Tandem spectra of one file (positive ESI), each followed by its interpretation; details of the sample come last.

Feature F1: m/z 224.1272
51.024 79 C4H3+
51.939 10
52.937 6
53.038 15 C4H5+
55.933 6
58.067 14
63.021 18 C5H3+
65.040 37
77.039 100 C6H5+
78.047 6
89.037 9 C7H5+
91.052 58 C7H7+
92.057 11
102.046 9
150.043 7
Call: Composition C12H18NO3+; not identified further. A better scan would help confirm this. Confidence 0.98. tR 0.1 min.

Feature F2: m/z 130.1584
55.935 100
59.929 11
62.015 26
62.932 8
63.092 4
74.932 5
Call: Ion formula probably C8H20N+. A better scan would help confirm this. Much of the strong signal is not assigned to this ion. tR 0.2 min.

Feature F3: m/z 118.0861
50.013 11
56.049 30 C3H6N+ (C2H6O2 lost)
58.064 100 C3H8N+ (C2H4O2 lost)
59.584 2
Call: Ion formula probably C5H12NO2+. Confidence 0.60. tR 0.2 min.

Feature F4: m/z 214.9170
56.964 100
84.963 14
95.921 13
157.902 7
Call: Likely inorganic or metal-containing ion. Confidence 0.80. tR 0.3 min.

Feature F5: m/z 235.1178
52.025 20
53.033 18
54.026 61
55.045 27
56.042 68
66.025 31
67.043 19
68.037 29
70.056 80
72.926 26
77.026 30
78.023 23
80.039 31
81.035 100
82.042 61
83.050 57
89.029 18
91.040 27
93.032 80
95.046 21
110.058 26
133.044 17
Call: Composition C11H15N4O2+; not identified further. A better scan would help confirm this. Much of the strong signal is not assigned to this ion. tR 0.4 min.

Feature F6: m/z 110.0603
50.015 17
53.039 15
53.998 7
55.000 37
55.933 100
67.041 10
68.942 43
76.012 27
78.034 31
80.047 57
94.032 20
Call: Composition C6H8NO+; not identified further. A better scan would help confirm this. Much of the strong signal is not assigned to this ion. tR 0.5 min.

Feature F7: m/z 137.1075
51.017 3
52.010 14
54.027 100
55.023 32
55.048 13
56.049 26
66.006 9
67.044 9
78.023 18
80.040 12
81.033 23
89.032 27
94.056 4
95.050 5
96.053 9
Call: Composition C8H13N2+; not identified further. A better scan would help confirm this. Much of the strong signal is not assigned to this ion. tR 0.5 min.

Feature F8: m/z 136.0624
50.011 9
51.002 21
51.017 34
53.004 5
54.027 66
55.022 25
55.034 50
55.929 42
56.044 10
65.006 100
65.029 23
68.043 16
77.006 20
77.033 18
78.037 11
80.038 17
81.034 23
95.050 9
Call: Ion formula probably C5H6N5+. A better scan would help confirm this. Much of the strong signal is not assigned to this ion. tR 0.5 min.

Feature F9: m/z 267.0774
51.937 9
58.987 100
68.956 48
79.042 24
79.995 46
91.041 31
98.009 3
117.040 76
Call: Ion formula probably C15H11N2O3+. A better scan would help confirm this. Much of the strong signal is not assigned to this ion. tR 0.5 min.

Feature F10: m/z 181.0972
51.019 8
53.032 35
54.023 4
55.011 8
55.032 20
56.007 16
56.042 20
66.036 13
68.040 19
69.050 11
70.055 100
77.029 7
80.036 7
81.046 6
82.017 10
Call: Ion formula probably C9H13N2O2+. A better scan would help confirm this. Much of the strong signal is not assigned to this ion. tR 0.5 min.

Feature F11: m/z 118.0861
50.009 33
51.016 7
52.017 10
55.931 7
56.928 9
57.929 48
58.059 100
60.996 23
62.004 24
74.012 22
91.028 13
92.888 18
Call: Composition C5H12NO2+; not identified further. A better scan would help confirm this. Much of the strong signal is not assigned to this ion. tR 0.6 min.

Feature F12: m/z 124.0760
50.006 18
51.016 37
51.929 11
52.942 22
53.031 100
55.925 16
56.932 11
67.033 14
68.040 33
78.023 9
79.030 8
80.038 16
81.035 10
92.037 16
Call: Composition C7H10NO+; not identified further. Much of the strong signal is not assigned to this ion. tR 0.6 min.

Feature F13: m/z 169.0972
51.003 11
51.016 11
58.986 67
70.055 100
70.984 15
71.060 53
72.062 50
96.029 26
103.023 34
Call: Ion formula probably C8H13N2O2+. A better scan would help confirm this. Much of the strong signal is not assigned to this ion. tR 0.6 min.

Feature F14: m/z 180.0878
53.014 100 C2HN2+
53.041 22
54.020 56
54.039 21
55.054 18 C4H7+
56.036 88
56.048 26 C3H6N+
57.045 30 C2H5N2+
65.013 76 C3HN2+
66.022 80
67.033 20
69.007 84 C2HN2O+
69.976 60
77.036 31
80.025 27
91.060 32
94.038 61 C4H4N3+ (C3H6N2O lost)
96.067 27
109.029 17
129.056 18
137.043 39
137.900 19
Call: Ion C7H10N5O+, likely [M+H]+ of C7H9N5O; structure open. A better scan would help confirm this. Confidence 0.88. tR 0.7 min.
Candidates, with the chance of each: 11% 7-Ethyl-guanine, CC[n+]1c[nH]c2nc(N)[nH]c(=O)c21 as [M+H]+; 9% CN(C)c1nc2nc[nH]c2c(=O)[nH]1 as [M+H]+; 3% N2-Ethyl-guanine, CCNc1nc2nc[nH]c2c(=O)[nH]1 as [M+H]+; 3% 2-amino-9-ethyl-1,7-dihydropurin-9-ium-6-one, CC[n+]1c[nH]c2c(=O)[nH]c(N)nc21 as [M+H]+; 74% something else

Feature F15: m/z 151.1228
51.023 39 C4H3+
53.037 8 C4H5+ (C5H10N2 lost)
54.034 100 C3H4N+ (C6H11N lost)
55.016 10
55.029 36 C2H3N2+ (C7H12 lost)
55.041 18
56.965 23
62.014 26
65.038 32 C5H5+ (C4H10N2 lost)
67.041 27
76.016 21
77.037 21 C6H5+ (C3H10N2 lost)
79.017 9
80.047 32
81.045 38 C4H5N2+ (C5H10 lost)
93.050 8
95.062 22
Call: Ion C9H15N2+, likely [M+H]+ of C9H14N2; structure open. Confidence 0.85. tR 0.8 min.
Candidates for C9H14N2 [M+H]+, with the chance of each: 5% Pentylpyrazine, CCCCCc1cnccn1; 4% 5-[(E)-hex-4-en-2-yl]-1H-pyrazole, CC=CCC(C)c1ccn[nH]1; 3% 3-amino-3-cyclohexylprop-2-enenitrile, N#CC=C(N)C1CCCCC1; 88% something else

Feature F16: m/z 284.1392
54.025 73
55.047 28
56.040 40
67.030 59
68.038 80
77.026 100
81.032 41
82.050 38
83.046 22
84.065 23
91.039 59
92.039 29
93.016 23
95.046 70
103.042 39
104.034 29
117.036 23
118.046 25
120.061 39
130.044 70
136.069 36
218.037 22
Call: Composition C16H18N3O2+; not identified further. A better scan would help confirm this. Much of the strong signal is not assigned to this ion. tR 0.9 min.

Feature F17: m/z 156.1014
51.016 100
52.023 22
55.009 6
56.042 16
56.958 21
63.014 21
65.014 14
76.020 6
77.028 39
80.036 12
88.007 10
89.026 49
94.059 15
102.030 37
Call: Ion formula probably C8H14NO2+. A better scan would help confirm this. Much of the strong signal is not assigned to this ion. tR 0.9 min.

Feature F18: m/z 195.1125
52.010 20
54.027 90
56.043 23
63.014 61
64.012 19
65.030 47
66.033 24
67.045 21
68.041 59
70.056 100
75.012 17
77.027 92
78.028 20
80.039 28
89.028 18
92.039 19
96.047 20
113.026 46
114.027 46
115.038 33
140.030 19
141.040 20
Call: Ion formula probably C10H15N2O2+. A better scan would help confirm this. Much of the strong signal is not assigned to this ion. tR 0.9 min.

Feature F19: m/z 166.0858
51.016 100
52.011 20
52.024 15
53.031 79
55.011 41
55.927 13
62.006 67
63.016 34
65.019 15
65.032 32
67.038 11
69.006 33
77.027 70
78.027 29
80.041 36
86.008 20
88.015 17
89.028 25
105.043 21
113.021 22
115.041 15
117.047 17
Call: Ion formula probably C9H12NO2+. Much of the strong signal is not assigned to this ion. tR 0.9 min.

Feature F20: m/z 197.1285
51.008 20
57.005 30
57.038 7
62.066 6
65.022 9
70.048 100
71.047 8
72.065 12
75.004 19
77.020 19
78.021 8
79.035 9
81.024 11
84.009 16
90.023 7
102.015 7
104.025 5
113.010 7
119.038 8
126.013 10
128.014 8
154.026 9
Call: Ion formula probably C10H17N2O2+. A better scan would help confirm this. Much of the strong signal is not assigned to this ion. tR 0.9 min.

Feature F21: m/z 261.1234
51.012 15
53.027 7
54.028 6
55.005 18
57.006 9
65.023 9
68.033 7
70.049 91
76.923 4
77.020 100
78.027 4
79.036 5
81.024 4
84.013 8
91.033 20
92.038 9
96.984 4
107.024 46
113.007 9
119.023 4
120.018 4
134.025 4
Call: Composition C14H17N2O3+; not identified further. A better scan would help confirm this. tR 0.9 min.

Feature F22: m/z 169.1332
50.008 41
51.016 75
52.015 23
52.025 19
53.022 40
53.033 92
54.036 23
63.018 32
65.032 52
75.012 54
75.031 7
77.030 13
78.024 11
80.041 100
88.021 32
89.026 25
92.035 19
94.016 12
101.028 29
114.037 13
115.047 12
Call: Ion formula probably C9H17N2O+. This ion alone may not settle the call. Much of the strong signal is not assigned to this ion. tR 1.0 min.

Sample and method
Organism: Antarctic bacteria
Mass spectrometer: Agilent QTOF
Medium: M2
Study: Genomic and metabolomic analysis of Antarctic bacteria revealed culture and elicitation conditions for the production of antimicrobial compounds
Tags: Metabolome, Antarctic, Bacteria
